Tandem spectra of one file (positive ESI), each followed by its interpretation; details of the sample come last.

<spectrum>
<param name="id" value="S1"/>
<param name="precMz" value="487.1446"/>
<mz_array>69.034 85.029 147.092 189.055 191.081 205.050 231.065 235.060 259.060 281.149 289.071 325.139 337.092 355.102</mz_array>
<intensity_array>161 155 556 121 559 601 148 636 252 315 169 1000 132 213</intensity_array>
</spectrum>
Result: C21H27O13+; most likely C21H26O13 as [M+H]+. No structure assigned. Estimated probability 0.79. Energy setting: 27.5.
Peak formulas, by exact mass: 69.034 = C4H5O+; 85.029 = C4H5O2+; 189.055 = C11H9O3+; 205.050 = C11H9O4+; 231.065 = C13H11O4+; 235.060 = C12H11O5+; 259.060 = C14H11O5+; 289.071 = C15H13O6+; 337.092 = C16H17O8+; 355.102 = C16H19O9+

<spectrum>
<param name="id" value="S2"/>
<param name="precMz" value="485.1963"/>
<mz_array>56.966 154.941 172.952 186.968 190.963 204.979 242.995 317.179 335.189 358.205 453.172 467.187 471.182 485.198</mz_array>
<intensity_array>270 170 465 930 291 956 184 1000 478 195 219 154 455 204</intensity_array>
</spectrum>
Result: Precursor loses H2O to 467.187, CH4O to 453.172. Formula: undetermined. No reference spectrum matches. Energy setting: 27.5.

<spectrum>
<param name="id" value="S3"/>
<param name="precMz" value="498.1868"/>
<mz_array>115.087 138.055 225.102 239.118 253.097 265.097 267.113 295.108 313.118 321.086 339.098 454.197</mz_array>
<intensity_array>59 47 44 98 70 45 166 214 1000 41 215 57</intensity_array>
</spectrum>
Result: Precursor loses C8H13NO5 to 295.108. Ranked ion formulas (unconfirmed): C25H28N3O8+ (90% of fragment height). Top candidate: [M+H]+ of C25H27N3O8. Assuming C25H28N3O8+: fragment formulas: 454.197 C24H28N3O6+, 339.098 C18H15N2O5+, 313.118 C17H17N2O4+, 295.108 C17H15N2O3+, 267.113 C16H15N2O2+, 265.097 C16H13N2O2+, 253.097 C15H13N2O2+, 239.118 C15H15N2O+, 225.102 C14H13N2O+, 138.055 C7H8NO2+, 115.087 C5H11N2O+. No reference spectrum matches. Energy setting: 27.5.

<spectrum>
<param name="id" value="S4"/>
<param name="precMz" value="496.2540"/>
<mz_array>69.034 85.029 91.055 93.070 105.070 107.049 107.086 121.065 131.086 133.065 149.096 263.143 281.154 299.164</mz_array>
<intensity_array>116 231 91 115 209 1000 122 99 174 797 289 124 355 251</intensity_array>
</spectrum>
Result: C25H38NO9+; most likely C25H34O9 as [M+NH4]+. No structure assigned. Estimated probability 0.88. Energy setting: 27.5.
Peak formulas, by exact mass: 69.034 = C4H5O+; 85.029 = C4H5O2+; 91.055 = C7H7+; 93.070 = C7H9+; 105.070 = C8H9+; 107.049 = C7H7O+; 107.086 = C8H11+; 121.065 = C8H9O+; 131.086 = C10H11+; 133.065 = C9H9O+; 149.096 = C10H13O+; 263.143 = C19H19O+; 299.164 = C19H23O3+
Chance of each structure for C25H34O9 [M+NH4]+: 0.38 OCC1OC(OC(CCc2ccc(O)cc2)CC(O)CCc2ccc(O)cc2)C(O)C(O)C1O; 0.15 OCC1OC(OC(CCc2ccc(O)cc2)C(O)CCCc2ccc(O)cc2)C(O)C(O)C1O; 0.47 other

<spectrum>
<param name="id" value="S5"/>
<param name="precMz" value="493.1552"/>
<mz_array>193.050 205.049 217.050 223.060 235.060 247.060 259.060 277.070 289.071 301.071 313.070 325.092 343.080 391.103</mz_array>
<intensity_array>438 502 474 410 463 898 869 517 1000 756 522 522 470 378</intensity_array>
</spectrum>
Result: C20H29O14+; most likely C20H28O14 as [M+H]+. No structure assigned. Estimated probability 0.98. Energy setting: 27.5.
Peak formulas, by exact mass: 193.050 = C10H9O4+; 205.049 = C11H9O4+; 217.050 = C12H9O4+; 223.060 = C11H11O5+; 235.060 = C12H11O5+; 247.060 = C13H11O5+; 259.060 = C14H11O5+; 325.092 = C15H17O8+; 391.103 = C19H19O9+
Chance of each structure for C20H28O14 [M+H]+: 0.49 CC(=O)c1c(O)c(C2OC(CO)C(O)C(O)C2O)c(O)c(C2OC(CO)C(O)C(O)C2O)c1O; 0.51 other

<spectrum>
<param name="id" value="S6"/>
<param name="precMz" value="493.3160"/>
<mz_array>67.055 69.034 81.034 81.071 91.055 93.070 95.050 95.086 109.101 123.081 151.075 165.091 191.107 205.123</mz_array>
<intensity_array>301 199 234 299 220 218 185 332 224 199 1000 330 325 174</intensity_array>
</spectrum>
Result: Tentative composition C28H45O7+. Estimated probability 0.88. Energy setting: 27.5.
Peak formulas, by exact mass: 67.055 = C5H7+; 69.034 = C4H5O+; 81.034 = C5H5O+; 81.071 = C6H9+; 91.055 = C7H7+; 93.070 = C7H9+; 95.050 = C6H7O+; 95.086 = C7H11+; 109.101 = C8H13+; 123.081 = C8H11O+; 151.075 = C9H11O2+; 165.091 = C10H13O2+; 191.107 = C12H15O2+; 205.123 = C13H17O2+

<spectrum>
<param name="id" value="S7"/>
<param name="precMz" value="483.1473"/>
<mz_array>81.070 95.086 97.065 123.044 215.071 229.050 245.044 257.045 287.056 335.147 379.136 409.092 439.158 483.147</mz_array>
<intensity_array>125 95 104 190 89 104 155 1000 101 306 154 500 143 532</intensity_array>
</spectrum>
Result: Precursor loses CO2 to 439.158. By mass alone: 123.044 C7H7O2+, 97.065 C6H9O+, 95.086 C7H11+, 81.070 C6H9+. Formula: undetermined. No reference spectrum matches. Energy setting: 27.5.

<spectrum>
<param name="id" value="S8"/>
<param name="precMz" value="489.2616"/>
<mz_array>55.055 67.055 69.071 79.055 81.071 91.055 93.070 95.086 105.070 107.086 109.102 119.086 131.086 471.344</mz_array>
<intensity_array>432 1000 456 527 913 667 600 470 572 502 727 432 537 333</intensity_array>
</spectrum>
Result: By mass alone: 131.086 C10H11+, 109.102 C8H13+, 107.086 C8H11+, 105.070 C8H9+, 95.086 C7H11+, 93.070 C7H9+, 91.055 C7H7+, 79.055 C6H7+. Formula: undetermined. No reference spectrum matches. Energy setting: 27.5.

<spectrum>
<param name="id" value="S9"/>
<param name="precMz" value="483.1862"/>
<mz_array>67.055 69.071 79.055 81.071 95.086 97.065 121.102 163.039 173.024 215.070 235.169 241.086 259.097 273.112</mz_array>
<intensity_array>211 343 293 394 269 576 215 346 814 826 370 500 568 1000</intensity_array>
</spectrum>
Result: C23H31O11+; most likely C23H30O11 as [M+H]+. No structure assigned. Estimated probability 0.72. Energy setting: 27.5.
Peak formulas, by exact mass: 67.055 = C5H7+; 69.071 = C5H9+; 79.055 = C6H7+; 81.071 = C6H9+; 95.086 = C7H11+; 97.065 = C6H9O+; 121.102 = C9H13+; 163.039 = C9H7O3+; 215.070 = C13H11O3+; 235.169 = C15H23O2+; 241.086 = C15H13O3+; 259.097 = C15H15O4+; 273.112 = C16H17O4+

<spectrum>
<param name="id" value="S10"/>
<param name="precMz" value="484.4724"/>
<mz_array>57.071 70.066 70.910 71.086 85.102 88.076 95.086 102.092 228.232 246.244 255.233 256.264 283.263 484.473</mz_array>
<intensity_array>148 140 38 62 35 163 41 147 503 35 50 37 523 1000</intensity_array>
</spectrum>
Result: Tentative composition C30H62NO3+. Estimated probability 0.75. Energy setting: 27.5.
Peak formulas, by exact mass: 57.071 = C4H9+; 70.066 = C4H8N+; 71.086 = C5H11+; 85.102 = C6H13+; 88.076 = C4H10NO+; 95.086 = C7H11+; 102.092 = C5H12NO+; 228.232 = C14H30NO+; 246.244 = C14H32NO2+; 255.233 = C16H31O2+; 256.264 = C16H34NO+; 283.263 = C18H35O2+; 484.473 = C30H62NO3+ (precursor)

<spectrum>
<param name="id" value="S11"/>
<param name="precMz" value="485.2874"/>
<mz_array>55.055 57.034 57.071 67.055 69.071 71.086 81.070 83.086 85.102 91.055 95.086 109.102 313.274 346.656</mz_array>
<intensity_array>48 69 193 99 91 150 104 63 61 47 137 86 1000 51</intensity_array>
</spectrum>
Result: Tentatively the lipid LPG 16:0 (C22H45O9P, [M+H]+). Estimated probability 0.66. Energy setting: 27.5.
Peak formulas, by exact mass: 55.055 = C4H7+; 57.034 = C3H5O+; 57.071 = C4H9+; 67.055 = C5H7+; 69.071 = C5H9+; 71.086 = C5H11+; 81.070 = C6H9+; 83.086 = C6H11+; 85.102 = C6H13+; 91.055 = C7H7+; 95.086 = C7H11+; 109.102 = C8H13+; 313.274 = C19H37O3+

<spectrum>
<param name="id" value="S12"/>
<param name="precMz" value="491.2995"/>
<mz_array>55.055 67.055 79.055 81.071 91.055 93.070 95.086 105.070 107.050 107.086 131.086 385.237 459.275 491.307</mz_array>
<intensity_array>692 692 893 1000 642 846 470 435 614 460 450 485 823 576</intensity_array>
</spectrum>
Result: Precursor loses CH4O to 459.275. By mass alone: 131.086 C10H11+, 107.086 C8H11+, 107.050 C7H7O+, 105.070 C8H9+, 93.070 C7H9+, 91.055 C7H7+. Formula: undetermined. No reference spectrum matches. Energy setting: 27.5.

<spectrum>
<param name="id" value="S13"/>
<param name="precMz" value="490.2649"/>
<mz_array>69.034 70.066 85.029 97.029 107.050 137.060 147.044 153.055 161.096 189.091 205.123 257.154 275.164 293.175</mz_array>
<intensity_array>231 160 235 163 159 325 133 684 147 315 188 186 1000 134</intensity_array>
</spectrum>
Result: Tentative composition C23H40NO10+. Estimated probability 0.59. Energy setting: 27.5.
Peak formulas, by exact mass: 69.034 = C4H5O+; 85.029 = C4H5O2+; 97.029 = C5H5O2+; 107.050 = C7H7O+; 137.060 = C8H9O2+; 147.044 = C9H7O2+; 153.055 = C8H9O3+; 161.096 = C11H13O+; 189.091 = C12H13O2+; 205.123 = C13H17O2+; 257.154 = C17H21O2+; 293.175 = C17H25O4+

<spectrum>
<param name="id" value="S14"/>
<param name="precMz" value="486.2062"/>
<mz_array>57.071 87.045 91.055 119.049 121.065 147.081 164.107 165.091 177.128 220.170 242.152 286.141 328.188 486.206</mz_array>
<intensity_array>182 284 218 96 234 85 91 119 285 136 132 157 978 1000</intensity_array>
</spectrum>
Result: By mass alone: 164.107 C10H14NO+, 121.065 C8H9O+, 91.055 C7H7+, 87.045 C4H7O2+. Formula: undetermined. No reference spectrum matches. Energy setting: 27.5.

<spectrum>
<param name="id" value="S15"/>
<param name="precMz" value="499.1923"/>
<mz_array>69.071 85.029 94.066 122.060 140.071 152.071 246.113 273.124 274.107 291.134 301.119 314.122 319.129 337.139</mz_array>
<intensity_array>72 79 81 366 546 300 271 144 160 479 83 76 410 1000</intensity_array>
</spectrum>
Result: Likely metal adduct ion. Estimated probability 0.51. Energy setting: 27.5.

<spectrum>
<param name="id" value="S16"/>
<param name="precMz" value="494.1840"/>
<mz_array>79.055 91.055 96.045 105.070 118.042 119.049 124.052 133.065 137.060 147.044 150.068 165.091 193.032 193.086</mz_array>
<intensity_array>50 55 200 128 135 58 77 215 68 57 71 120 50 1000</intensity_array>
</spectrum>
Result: Ranked ion formulas (unconfirmed): C24H32NO8S+ (100% of fragment height). Assuming C24H32NO8S+: main product ions: 193.086 C11H13O3+, 193.032 C10H9O2S+, 165.091 C10H13O2+, 147.044 C9H7O2+, 137.060 C8H9O2+, 133.065 C9H9O+, 119.049 C8H7O+, 105.070 C8H9+, 96.045 C5H6NO+, 91.055 C7H7+, 79.055 C6H7+. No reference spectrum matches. Energy setting: 27.5.

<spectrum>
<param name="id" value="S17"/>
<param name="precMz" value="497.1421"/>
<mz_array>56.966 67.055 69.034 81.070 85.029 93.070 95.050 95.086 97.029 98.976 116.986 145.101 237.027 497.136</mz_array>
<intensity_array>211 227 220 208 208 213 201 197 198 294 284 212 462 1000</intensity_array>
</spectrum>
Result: By mass alone: 145.101 C11H13+, 97.029 C5H5O2+, 95.086 C7H11+, 95.050 C6H7O+, 93.070 C7H9+, 85.029 C4H5O2+, 81.070 C6H9+. Formula: undetermined. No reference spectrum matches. Energy setting: 27.5.

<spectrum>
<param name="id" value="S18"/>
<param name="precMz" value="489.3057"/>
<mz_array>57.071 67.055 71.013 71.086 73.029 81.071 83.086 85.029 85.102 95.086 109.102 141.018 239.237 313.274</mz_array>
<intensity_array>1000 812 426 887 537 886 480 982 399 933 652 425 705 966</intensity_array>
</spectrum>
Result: Tentative composition C25H45O9+. Estimated probability 0.81. Energy setting: 27.5.
Peak formulas, by exact mass: 57.071 = C4H9+; 67.055 = C5H7+; 71.013 = C3H3O2+; 71.086 = C5H11+; 73.029 = C3H5O2+; 81.071 = C6H9+; 83.086 = C6H11+; 85.029 = C4H5O2+; 85.102 = C6H13+; 95.086 = C7H11+; 109.102 = C8H13+; 141.018 = C6H5O4+; 239.237 = C16H31O+; 313.274 = C19H37O3+

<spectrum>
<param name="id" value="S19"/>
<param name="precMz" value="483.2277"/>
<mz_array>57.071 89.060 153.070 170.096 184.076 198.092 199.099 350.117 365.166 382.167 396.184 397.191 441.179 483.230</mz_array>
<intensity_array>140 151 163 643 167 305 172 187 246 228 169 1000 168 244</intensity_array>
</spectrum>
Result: By mass alone: 170.096 C12H12N+, 89.060 C4H9O2+. Formula: undetermined. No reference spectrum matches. Energy setting: 27.5.

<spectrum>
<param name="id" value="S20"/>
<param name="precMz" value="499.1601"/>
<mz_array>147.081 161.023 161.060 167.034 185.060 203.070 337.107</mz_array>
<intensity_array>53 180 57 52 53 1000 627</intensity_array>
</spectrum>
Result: C26H27O10+; most likely C26H26O10 as [M+H]+. No structure assigned. Estimated probability 0.84. Energy setting: 27.5.
Peak formulas, by exact mass: 147.081 = C10H11O+; 161.023 = C9H5O3+; 161.060 = C10H9O2+; 167.034 = C8H7O4+; 185.060 = C12H9O2+; 203.070 = C12H11O3+; 337.107 = C20H17O5+

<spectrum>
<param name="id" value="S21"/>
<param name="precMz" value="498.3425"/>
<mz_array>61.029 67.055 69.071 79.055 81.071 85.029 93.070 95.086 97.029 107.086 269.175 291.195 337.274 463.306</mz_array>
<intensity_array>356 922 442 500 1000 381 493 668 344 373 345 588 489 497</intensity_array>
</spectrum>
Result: C27H48NO7+; most likely C27H44O7 as [M+NH4]+. No structure assigned. Estimated probability 0.80. Energy setting: 27.5.
Peak formulas, by exact mass: 61.029 = C2H5O2+; 67.055 = C5H7+; 69.071 = C5H9+; 79.055 = C6H7+; 81.071 = C6H9+; 85.029 = C4H5O2+; 93.070 = C7H9+; 95.086 = C7H11+; 97.029 = C5H5O2+; 107.086 = C8H11+; 269.175 = C15H25O4+; 337.274 = C21H37O3+; 463.306 = C27H43O6+ (H2O + NH3 lost)

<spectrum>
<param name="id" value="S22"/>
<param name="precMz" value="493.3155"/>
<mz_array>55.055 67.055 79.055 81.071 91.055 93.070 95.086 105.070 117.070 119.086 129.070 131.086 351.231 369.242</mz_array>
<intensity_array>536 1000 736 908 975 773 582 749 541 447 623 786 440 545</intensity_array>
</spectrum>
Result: By mass alone: 131.086 C10H11+, 129.070 C10H9+, 119.086 C9H11+, 117.070 C9H9+, 105.070 C8H9+, 95.086 C7H11+, 93.070 C7H9+, 91.055 C7H7+, 81.071 C6H9+. Formula: undetermined. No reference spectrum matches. Energy setting: 27.5.

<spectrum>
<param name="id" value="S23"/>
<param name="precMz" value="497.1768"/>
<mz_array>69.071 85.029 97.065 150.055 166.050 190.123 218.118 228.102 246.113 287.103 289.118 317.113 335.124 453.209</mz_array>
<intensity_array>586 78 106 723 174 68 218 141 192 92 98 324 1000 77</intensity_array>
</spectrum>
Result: C22H29N2O11+; most likely C22H28N2O11 as [M+H]+. No structure assigned. Estimated probability 0.70. Energy setting: 27.5.
Peak formulas, by exact mass: 69.071 = C5H9+; 85.029 = C4H5O2+; 97.065 = C6H9O+; 150.055 = C8H8NO2+; 166.050 = C8H8NO3+; 190.123 = C12H16NO+; 218.118 = C13H16NO2+; 228.102 = C14H14NO2+; 246.113 = C14H16NO3+; 287.103 = C15H15N2O4+; 289.118 = C15H17N2O4+; 317.113 = C16H17N2O5+; 335.124 = C16H19N2O6+

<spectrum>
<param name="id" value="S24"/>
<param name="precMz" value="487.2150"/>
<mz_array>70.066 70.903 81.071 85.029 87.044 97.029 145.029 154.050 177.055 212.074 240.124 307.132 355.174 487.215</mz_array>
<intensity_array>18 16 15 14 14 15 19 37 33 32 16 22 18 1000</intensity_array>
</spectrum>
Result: Precursor loses C5H8O4 to 355.174. By mass alone: 154.050 C7H8NO3+, 97.029 C5H5O2+, 87.044 C4H7O2+. Formula: undetermined. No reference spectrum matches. Energy setting: 27.5.

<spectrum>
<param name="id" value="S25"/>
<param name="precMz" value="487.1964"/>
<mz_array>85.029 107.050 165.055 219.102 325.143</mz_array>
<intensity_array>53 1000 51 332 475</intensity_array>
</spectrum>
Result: C26H31O9+; most likely C26H30O9 as [M+H]+. No structure assigned. Estimated probability 0.82. Energy setting: 27.5.
Peak formulas, by exact mass: 85.029 = C4H5O2+; 107.050 = C7H7O+; 165.055 = C9H9O3+; 219.102 = C13H15O3+; 325.143 = C20H21O4+

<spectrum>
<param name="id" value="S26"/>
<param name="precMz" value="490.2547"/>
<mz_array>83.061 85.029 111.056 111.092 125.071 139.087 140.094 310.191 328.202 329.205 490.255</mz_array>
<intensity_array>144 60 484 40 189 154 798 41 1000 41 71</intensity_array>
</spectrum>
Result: Precursor loses C6H10O5 to 328.202. By mass alone: 139.087 C7H11N2O+, 125.071 C6H9N2O+, 111.056 C5H7N2O+, 85.029 C4H5O2+. Ranked ion formulas (unconfirmed): C25H36N3O7+ (80% of fragment height). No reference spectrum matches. Energy setting: 27.5.

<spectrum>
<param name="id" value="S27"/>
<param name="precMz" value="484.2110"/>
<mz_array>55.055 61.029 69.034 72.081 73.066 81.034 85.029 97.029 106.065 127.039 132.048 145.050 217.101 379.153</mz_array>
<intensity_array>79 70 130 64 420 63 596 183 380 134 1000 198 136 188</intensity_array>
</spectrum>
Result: By mass alone: 145.050 C6H9O4+, 127.039 C6H7O3+, 106.065 C7H8N+, 97.029 C5H5O2+, 85.029 C4H5O2+, 81.034 C5H5O+. Formula: undetermined. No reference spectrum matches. Energy setting: 27.5.

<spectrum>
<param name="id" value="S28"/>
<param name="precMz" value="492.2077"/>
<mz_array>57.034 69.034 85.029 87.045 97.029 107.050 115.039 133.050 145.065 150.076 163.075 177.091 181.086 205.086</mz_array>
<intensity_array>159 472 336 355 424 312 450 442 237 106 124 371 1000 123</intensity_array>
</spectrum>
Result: Tentatively C=CCc1cc(OC)c(O)c(OC2OC(COC3OCC(O)(CO)C3O)C(O)C(O)C2O)c1 or a related isomer (C21H30O12, [M+NH4]+). Estimated probability 0.52. Energy setting: 27.5.
Peak formulas, by exact mass: 57.034 = C3H5O+; 69.034 = C4H5O+; 85.029 = C4H5O2+; 87.045 = C4H7O2+; 97.029 = C5H5O2+; 107.050 = C7H7O+; 115.039 = C5H7O3+; 133.050 = C5H9O4+; 145.065 = C10H9O+; 150.076 = C5H12NO4+; 163.075 = C10H11O2+; 177.091 = C11H13O2+; 181.086 = C10H13O3+; 205.086 = C12H13O3+

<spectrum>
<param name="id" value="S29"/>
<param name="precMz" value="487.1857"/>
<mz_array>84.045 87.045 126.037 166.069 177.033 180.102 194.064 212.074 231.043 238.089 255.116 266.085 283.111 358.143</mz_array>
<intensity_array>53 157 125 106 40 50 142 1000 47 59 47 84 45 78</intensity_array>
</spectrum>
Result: C20H31N4O8S+; most likely C20H30N4O8S as [M+H]+. No structure assigned. Estimated probability 0.81. Energy setting: 27.5.
Peak formulas, by exact mass: 84.045 = C4H6NO+; 87.045 = C4H7O2+; 126.037 = C6H8NS+; 166.069 = C9H12NS+; 177.033 = C5H9N2O3S+; 180.102 = C10H14NO2+; 194.064 = C10H12NOS+; 212.074 = C10H14NO2S+; 231.043 = C8H11N2O4S+; 238.089 = C12H16NO2S+; 255.116 = C12H19N2O2S+; 266.085 = C13H16NO3S+; 283.111 = C13H19N2O3S+; 358.143 = C15H24N3O5S+

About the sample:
Study organism: Artocarpus heterophyllus
Acquired on: Q Exactive
Dataset: Reference metabolome of Artocarpus heterophyllus, several tissues, redundant spectra removed
